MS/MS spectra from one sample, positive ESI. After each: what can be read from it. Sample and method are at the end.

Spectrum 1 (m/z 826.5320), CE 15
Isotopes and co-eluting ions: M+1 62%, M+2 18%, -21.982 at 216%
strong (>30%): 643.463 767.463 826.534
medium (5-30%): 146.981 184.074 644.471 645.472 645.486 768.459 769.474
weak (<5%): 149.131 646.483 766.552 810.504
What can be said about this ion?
Precursor loses C3H9N to 767.463. Main product ions: 768.459 C42H68NNaO8P+, 767.463 C43H69NaO8P+, 146.981 C2H5NaO4P+. C46H78NNaO8P+; most likely C46H78NO8P as [M+Na]+. No structure assigned. Class: Glycerophospholipids. Eluted at 12.2 min.

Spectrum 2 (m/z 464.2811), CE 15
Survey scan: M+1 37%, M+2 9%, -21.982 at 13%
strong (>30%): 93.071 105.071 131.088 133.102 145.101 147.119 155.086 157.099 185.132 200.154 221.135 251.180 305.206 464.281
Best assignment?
Fragments: 251.180 C19H23+, 185.132 C14H17+, 147.119 C8H19S+, 145.101 C11H13+, 131.088 C7H15S+, 105.071 C8H9+. Ion formula probably C26H42NO4S+. Eluted at 7.1 min.

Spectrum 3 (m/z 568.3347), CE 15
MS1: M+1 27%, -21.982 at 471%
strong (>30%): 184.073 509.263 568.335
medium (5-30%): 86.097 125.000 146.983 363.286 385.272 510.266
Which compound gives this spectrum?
Assigned ions: 509.263 C25H43NaO7P+, 146.983 C2H5NaO4P+. Ion formula probably C28H52NNaO7P+. Class: Glycerophospholipids. Eluted at 8.8 min.

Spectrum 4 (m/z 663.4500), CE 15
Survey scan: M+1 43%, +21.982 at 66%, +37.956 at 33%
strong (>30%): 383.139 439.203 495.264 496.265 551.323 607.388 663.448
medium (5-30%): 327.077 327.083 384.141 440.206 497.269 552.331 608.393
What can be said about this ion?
Composition C42H64O4P+; not identified further. A better scan would help confirm this. Eluted at 11.8 min.

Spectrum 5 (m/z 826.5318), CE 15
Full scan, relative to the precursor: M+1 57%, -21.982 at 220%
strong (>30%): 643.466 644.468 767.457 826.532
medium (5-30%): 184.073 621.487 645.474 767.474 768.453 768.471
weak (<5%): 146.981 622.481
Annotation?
C46H78NNaO8P+; most likely C46H78NO8P as [M+Na]+. No structure assigned. Class: Glycerophospholipids. Eluted at 11.8 min.

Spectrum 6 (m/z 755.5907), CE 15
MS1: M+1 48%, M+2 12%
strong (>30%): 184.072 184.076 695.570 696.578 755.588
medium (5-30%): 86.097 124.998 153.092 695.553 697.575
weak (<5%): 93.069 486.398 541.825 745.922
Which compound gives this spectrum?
Formula: undetermined. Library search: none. Eluted at 10.8 min.

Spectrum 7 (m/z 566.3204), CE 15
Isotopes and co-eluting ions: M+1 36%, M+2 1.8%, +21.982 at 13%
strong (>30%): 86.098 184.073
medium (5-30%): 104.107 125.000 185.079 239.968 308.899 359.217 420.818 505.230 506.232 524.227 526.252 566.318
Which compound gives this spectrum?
Formula: undetermined. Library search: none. Eluted at 8.3 min.

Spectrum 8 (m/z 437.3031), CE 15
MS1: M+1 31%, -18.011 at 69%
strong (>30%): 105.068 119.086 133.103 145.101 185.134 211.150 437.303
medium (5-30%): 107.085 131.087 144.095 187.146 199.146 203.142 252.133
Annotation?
Formula: undetermined. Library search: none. Eluted at 7.6 min.

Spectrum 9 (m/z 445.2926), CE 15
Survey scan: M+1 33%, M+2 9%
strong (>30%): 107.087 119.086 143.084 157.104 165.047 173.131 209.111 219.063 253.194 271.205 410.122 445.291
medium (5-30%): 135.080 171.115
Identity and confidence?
Formula: undetermined. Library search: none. Eluted at 8.1 min.

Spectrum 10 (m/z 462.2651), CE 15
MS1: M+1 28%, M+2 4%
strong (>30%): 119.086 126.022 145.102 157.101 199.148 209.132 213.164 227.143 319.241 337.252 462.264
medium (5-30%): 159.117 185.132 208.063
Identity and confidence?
Formula: undetermined. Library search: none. Eluted at 7.3 min.

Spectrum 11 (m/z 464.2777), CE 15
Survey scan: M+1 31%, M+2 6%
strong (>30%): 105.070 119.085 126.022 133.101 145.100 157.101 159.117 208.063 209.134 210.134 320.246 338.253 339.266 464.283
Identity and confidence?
Formula: undetermined. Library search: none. Eluted at 7.3 min.

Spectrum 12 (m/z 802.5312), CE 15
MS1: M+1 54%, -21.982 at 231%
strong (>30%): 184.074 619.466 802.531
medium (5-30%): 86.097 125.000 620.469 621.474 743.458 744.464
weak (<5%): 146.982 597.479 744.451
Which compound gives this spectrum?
Formula: undetermined. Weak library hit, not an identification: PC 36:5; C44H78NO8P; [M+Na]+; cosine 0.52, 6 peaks. Eluted at 12.3 min.

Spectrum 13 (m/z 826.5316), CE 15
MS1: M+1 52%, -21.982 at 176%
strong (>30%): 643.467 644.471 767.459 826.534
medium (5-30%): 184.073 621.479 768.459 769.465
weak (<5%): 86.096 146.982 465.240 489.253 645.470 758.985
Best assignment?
Fragment formulas: 768.459 C42H68NNaO8P+, 643.467 C34H69NaO7P+. C46H78NNaO8P+; most likely C46H78NO8P as [M+Na]+. No structure assigned. Class: Glycerophospholipids. Eluted at 11.6 min.

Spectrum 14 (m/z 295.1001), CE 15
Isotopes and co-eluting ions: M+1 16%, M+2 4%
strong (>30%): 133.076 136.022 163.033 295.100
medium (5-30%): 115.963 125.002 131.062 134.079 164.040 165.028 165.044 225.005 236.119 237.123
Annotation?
Formula candidates: C16H15N4S+, score 0.36. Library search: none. Eluted at 8.4 min.

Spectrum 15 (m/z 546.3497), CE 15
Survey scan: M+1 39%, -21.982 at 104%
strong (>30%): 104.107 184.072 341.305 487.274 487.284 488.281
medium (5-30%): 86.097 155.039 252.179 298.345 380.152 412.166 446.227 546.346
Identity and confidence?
Composition C26H54NNaO7P+; not identified further. A better scan would help confirm this. Eluted at 9.7 min.

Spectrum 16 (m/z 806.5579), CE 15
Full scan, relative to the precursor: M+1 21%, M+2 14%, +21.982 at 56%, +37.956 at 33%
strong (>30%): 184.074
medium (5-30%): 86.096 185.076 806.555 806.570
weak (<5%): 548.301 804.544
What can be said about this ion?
Tentatively the lipid PC 38:7 (C46H78NO8P, [M+H]+). The selected precursor is its M+2 isotope peak. Eluted at 12.1 min.

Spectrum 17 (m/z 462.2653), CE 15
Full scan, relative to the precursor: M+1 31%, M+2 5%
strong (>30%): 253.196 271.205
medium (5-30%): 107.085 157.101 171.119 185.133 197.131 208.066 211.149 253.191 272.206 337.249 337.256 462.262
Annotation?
Ion formula probably C26H40NO4S+. A better scan would help confirm this. Eluted at 7.8 min.

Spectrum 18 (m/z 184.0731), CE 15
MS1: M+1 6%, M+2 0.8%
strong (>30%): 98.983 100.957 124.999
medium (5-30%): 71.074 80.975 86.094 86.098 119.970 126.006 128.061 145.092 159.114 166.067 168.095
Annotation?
Precursor loses C3H9N to 124.999, H3PO4 to 86.098. Ion formula probably C5H15NO4P+. A better scan would help confirm this. Eluted at 8.3 min.

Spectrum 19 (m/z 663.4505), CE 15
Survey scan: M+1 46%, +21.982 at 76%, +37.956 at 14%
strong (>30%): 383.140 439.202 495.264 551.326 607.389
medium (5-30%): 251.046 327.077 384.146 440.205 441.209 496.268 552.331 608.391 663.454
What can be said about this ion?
Fragments: 383.140 C22H24O4P+, 251.046 C12H12O4P+. Composition C42H64O4P+; not identified further. Eluted at 11.6 min.

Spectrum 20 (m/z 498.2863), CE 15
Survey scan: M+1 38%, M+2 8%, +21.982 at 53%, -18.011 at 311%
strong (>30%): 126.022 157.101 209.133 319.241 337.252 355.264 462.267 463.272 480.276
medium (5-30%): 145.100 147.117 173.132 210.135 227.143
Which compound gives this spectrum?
Peaks explained: 462.267 C26H40NO4S+, 337.252 C24H33O+, 209.133 C16H17+. Tentatively Taurocholic acid, CC(CCC(=O)NCCS(=O)(=O)O)C1CCC2C3C(O)CC4CC(O)CCC4(C)C3CC(O)C12C or a related isomer (C26H45NO7S, [M+H-H2O]+). Class: Steroids and steroid derivatives. Eluted at 7.7 min.
Chance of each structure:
  Taurocholic acid, CC(CCC(=O)NCCS(=O)(=O)O)C1CCC2C3C(O)CC4CC(O)CCC4(C)C3CC(O)C12C as [M+H-H2O]+, p=8%
  CC(CCC(=O)NCCS(=O)(=O)O)C1CC=C2C3CCC4CC(O)CCC4(C)C3CC(O)C21C as [M+H]+ (in silico), p=5%
  none of these, p=87%

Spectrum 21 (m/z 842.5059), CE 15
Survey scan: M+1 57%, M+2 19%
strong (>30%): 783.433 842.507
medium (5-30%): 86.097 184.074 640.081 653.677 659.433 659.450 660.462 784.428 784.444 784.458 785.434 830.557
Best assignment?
Composition C46H78KNO8P+; not identified further. This ion alone may not settle the call. Eluted at 12.0 min.

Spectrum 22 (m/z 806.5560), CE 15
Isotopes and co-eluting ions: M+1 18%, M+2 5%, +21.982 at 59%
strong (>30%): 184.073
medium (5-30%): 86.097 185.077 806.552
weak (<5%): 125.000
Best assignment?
Likely the lipid PC 38:7 (C46H78NO8P, [M+H]+). The selected precursor is its M+2 isotope peak. Eluted at 11.9 min.

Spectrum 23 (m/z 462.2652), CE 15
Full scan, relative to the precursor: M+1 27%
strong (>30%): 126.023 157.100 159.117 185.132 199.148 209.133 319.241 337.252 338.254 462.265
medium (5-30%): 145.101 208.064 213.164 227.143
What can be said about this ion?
Formula: undetermined. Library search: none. Eluted at 7.2 min.

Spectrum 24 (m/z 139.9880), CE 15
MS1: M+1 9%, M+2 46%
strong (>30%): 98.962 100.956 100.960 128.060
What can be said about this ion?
Reads as inorganic or metal-containing ion. Eluted at 8.2 min.

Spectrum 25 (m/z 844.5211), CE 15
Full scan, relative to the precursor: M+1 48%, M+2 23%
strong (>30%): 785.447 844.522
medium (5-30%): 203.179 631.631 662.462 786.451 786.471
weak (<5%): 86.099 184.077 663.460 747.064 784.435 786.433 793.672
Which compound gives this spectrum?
Composition C46H80KNO8P+; not identified further. This ion alone may not settle the call. Eluted at 12.3 min.

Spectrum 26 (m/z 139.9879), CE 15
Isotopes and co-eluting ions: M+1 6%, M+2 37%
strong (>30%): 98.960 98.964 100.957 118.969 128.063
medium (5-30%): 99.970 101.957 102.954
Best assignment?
Reads as inorganic or metal-containing ion. A better scan would help confirm this. Eluted at 8.3 min.

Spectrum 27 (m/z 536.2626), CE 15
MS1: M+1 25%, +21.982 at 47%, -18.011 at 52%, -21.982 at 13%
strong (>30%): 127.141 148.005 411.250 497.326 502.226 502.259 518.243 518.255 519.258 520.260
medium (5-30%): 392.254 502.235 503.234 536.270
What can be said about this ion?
Precursor loses H2O to 518.255. Fragment formulas: 518.255 C26H41NNaO6S+, 148.005 C2H7NNaO3S+. Ion formula probably C26H43NNaO7S+. Eluted at 7.0 min.

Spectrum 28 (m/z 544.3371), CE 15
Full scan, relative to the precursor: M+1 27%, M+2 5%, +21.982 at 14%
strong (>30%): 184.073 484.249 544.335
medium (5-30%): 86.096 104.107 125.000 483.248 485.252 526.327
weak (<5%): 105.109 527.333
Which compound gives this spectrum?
Fragment formulas: 184.073 C5H15NO4P+, 125.000 C2H6O4P+, 104.107 C5H14NO+, 86.096 C5H12N+. Likely the lipid LPC 20:4 (C28H50NO7P, [M+H]+). Eluted at 8.6 min.

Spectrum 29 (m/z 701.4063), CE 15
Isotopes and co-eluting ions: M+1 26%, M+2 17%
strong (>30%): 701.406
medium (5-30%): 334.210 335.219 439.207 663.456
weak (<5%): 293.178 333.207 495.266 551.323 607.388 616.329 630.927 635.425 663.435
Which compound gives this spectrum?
Ion formula probably C42H63KO4P+. This ion alone may not settle the call. Eluted at 11.6 min.

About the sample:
MS platform: Waters SYNAPT G2-S
